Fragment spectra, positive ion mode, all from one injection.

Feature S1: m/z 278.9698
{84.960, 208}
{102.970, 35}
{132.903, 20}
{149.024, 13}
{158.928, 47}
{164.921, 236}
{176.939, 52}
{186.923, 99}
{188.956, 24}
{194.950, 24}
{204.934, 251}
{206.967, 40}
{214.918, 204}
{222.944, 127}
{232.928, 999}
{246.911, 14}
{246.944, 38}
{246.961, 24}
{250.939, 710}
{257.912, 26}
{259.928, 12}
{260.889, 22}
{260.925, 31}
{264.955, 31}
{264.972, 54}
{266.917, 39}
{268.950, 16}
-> Reads as inorganic or metal-containing ion. Confidence 0.80. Eluted at 1.8 min.

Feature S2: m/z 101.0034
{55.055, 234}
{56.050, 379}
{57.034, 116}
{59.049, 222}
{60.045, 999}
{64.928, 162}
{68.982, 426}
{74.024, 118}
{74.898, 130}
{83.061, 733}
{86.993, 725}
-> Composition C2H6NaOS+; not identified further. This ion alone may not settle the call. Eluted at 1.9 min.

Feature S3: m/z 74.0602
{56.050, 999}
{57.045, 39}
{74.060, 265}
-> C3H8NO+; most likely C3H7NO as [M+H]+. No structure assigned. Confidence 0.94. Eluted at 1.9 min.
Structure candidates for C3H7NO [M+H]+, most likely first: Aminoacetone, CC(=O)CN, p=24%; Acetone oxime, CC(C)=NO, p=6%; N-Methylacetamide, CNC(C)=O, p=3%; 3-Aminopropanal, NCCC=O, p=3%; none of these, p=64%
Annotated peaks: 74.060 C3H8NO+ (precursor); 56.050 C3H6N+

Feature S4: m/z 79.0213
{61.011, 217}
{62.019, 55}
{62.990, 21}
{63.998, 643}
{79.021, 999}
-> Dimethyl sulfoxide, C[S+](C)[O-]; C2H6OS, [M+H]+. No standard was run. Confidence 0.90. Eluted at 1.9 min.
Structure candidates for C2H6OS [M+H]+, most likely first: Dimethyl sulfoxide, C[S+](C)[O-], p=90%; none of these, p=10%
Annotated peaks: 79.021 C2H7OS+ (precursor); 61.011 C2H5S+

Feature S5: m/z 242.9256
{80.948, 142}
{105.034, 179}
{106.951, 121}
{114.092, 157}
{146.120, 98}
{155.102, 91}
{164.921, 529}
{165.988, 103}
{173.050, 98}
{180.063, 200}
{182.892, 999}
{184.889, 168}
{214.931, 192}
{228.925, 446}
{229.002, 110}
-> Reads as inorganic or metal-containing ion. Confidence 0.65. Eluted at 1.9 min.

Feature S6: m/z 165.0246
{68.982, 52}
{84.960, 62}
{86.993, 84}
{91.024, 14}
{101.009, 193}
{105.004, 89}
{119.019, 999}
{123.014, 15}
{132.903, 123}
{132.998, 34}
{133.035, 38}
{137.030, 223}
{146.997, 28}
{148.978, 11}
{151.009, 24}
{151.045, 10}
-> Likely magnesium adduct ion: MgC3H9O6+. Confidence 0.92. Eluted at 1.8 min.

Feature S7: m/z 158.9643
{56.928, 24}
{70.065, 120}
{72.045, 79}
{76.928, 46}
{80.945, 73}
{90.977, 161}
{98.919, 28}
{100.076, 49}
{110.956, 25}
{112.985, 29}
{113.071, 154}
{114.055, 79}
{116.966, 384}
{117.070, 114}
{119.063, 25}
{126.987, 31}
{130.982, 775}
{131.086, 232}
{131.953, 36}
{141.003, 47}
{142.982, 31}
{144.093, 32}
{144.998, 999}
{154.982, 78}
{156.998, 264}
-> Reads as inorganic or metal-containing ion. A better scan would help confirm this. Confidence 0.78. Eluted at 1.9 min.

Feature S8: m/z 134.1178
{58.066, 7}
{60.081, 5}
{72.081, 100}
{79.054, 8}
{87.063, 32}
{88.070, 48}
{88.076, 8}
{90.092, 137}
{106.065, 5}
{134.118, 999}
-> C6H16NO2+; most likely C6H16NO2 as [M]+. No structure assigned. Likely class: Organonitrogen compounds. Confidence 0.76. Eluted at 1.9 min.
Structure candidates for C6H16NO2 [M]+, most likely first: bis(2-hydroxyethyl)-dimethylazanium, C[N+](C)(CCO)CCO, p=45%; none of these, p=55%
Annotated peaks: 134.118 C6H16NO2+ (precursor); 90.092 C4H12NO+; 88.076 C4H10NO+; 72.081 C4H10N+; 58.066 C3H8N+

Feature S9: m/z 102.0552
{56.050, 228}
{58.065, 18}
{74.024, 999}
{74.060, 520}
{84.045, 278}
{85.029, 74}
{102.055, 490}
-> Likely Homoserine lactone, NC1CCOC1=O (C4H7NO2, [M+H]+). Likely class: Carboxylic acids and derivatives. Confidence 0.76. Eluted at 1.9 min.
Structure candidates for C4H7NO2 [M+H]+, most likely first: Homoserine lactone, NC1CCOC1=O, p=76%; none of these, p=24%
Annotated peaks: 102.055 C4H8NO2+ (precursor); 85.029 C4H5O2+; 84.045 C4H6NO+; 74.060 C3H8NO+; 74.024 C2H4NO2+; 56.050 C3H6N+

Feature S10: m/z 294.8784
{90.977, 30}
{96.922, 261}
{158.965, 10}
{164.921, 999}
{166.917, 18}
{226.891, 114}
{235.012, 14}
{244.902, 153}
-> Reads as inorganic or metal-containing ion. Confidence 0.80. Eluted at 1.9 min.

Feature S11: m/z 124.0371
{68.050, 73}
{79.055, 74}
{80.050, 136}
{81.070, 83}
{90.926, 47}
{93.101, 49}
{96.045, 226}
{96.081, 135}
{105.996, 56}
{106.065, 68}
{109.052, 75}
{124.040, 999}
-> By mass alone: 68.050 C4H6N+. No formula scored well. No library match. Eluted at 1.9 min.

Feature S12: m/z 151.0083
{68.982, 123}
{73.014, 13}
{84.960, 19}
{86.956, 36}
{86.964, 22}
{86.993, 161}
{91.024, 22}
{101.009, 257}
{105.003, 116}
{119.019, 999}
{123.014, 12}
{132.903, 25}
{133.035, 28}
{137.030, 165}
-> Likely magnesium adduct ion: MgC2H7O6+. Confidence 0.81. Eluted at 1.8 min.

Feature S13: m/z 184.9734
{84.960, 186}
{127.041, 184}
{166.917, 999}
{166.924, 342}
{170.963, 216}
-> Reads as inorganic or metal-containing ion. Confidence 0.65. Eluted at 1.9 min.

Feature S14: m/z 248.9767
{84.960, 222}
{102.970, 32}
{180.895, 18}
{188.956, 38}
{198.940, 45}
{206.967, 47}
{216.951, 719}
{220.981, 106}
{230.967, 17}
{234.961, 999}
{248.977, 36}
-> Reads as inorganic or metal-containing ion. Confidence 0.80. Eluted at 1.8 min.

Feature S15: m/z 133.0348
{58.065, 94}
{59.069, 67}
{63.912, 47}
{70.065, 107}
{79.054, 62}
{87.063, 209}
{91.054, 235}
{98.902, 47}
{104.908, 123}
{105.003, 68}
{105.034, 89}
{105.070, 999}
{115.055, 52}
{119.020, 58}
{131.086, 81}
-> Likely magnesium adduct ion: MgC3H9O4+. A better scan would help confirm this. Confidence 0.81. Eluted at 1.9 min.

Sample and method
Instrument: Q Exactive HF
Sample: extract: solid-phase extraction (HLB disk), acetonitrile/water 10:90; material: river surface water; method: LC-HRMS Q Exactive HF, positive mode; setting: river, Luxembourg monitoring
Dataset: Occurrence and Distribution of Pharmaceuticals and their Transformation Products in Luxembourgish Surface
